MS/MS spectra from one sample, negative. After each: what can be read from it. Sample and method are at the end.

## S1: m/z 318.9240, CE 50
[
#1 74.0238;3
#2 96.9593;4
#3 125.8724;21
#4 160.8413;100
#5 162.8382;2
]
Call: Likely inorganic or metal-containing ion. Confidence 0.80.

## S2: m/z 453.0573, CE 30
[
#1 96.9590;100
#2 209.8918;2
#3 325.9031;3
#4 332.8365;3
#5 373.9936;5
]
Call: Likely inorganic or metal-containing ion. Confidence 0.80.

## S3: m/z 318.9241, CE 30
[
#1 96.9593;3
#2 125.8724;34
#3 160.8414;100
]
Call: Likely inorganic or metal-containing ion. Confidence 0.80.

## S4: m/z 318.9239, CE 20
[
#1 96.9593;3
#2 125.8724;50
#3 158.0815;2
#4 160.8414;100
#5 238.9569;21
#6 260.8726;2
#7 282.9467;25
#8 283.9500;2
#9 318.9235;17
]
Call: Likely inorganic or metal-containing ion. Confidence 0.80.

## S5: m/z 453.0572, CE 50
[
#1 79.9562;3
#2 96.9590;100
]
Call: Likely inorganic or metal-containing ion. Confidence 0.80.

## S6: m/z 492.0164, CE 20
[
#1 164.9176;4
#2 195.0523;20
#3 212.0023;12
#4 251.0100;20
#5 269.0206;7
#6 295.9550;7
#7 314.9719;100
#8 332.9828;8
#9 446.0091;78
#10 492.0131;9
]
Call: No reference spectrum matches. Ranked ion formulas (unconfirmed): C9H20NO18P2-, score 0.11. Neutral losses: CH2O2 to 446.0091.

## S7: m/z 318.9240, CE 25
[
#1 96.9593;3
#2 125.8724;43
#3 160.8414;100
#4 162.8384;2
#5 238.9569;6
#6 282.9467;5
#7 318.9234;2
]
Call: Likely inorganic or metal-containing ion. Confidence 0.80.

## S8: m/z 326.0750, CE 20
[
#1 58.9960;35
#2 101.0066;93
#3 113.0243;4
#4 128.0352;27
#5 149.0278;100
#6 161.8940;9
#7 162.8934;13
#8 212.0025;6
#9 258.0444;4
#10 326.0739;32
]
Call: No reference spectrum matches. Ranked ion formulas (unconfirmed): C11H20NO6S2-, score 0.17. By mass alone: 128.0352 C5H6NO3-.

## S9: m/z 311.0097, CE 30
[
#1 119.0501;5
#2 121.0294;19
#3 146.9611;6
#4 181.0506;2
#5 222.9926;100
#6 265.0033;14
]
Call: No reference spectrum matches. Ranked ion formulas (unconfirmed): C11H13Cl2O6-, score 0.19. Neutral losses: CH2O2 to 265.0033.

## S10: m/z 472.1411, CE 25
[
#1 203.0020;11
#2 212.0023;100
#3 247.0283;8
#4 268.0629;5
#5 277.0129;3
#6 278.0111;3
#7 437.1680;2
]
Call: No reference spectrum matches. Ranked ion formulas (unconfirmed): C19H26N3O9S-, score 0.12.

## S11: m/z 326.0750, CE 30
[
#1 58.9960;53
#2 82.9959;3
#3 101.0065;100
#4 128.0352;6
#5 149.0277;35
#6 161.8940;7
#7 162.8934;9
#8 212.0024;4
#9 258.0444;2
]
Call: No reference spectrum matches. Ranked ion formulas (unconfirmed): C11H20NO6S2-, score 0.50. By mass alone: 128.0352 C5H6NO3-.

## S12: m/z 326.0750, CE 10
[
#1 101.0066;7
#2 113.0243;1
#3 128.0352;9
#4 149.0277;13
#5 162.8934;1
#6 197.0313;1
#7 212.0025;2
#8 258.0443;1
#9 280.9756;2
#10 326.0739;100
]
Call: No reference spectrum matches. Ranked ion formulas (unconfirmed): C11H20NO6S2-, score 0.57. If right, neutral C11H21NO6S2, [M-H]-. If C11H20NO6S2-: peaks explained: 258.0443 C10H12NO5S-, 212.0025 C8H6NO4S-, 197.0313 C6H13O3S2-, 149.0277 C5H9O3S-, 128.0352 C5H6NO3-, 113.0243 C5H5O3-, 101.0066 C4H5OS-.

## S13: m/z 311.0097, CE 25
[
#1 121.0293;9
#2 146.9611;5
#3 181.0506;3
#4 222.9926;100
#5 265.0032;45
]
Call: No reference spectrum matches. Ranked ion formulas (unconfirmed): C11H13Cl2O6-, score 0.20. Neutral losses: CH2O2 to 265.0032.

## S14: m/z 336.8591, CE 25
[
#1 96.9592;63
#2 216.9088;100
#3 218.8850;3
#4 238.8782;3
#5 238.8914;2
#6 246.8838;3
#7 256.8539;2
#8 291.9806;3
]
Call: Likely inorganic or metal-containing ion. Confidence 0.80.

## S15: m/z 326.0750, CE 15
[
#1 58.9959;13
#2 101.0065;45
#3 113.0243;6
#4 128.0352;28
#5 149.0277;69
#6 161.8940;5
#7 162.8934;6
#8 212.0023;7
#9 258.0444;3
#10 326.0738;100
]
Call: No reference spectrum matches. Ranked ion formulas (unconfirmed): C11H20NO6S2-, score 0.47. By mass alone: 128.0352 C5H6NO3-, 113.0243 C5H5O3-.

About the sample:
Species named by the depositors: Homo sapiens
Data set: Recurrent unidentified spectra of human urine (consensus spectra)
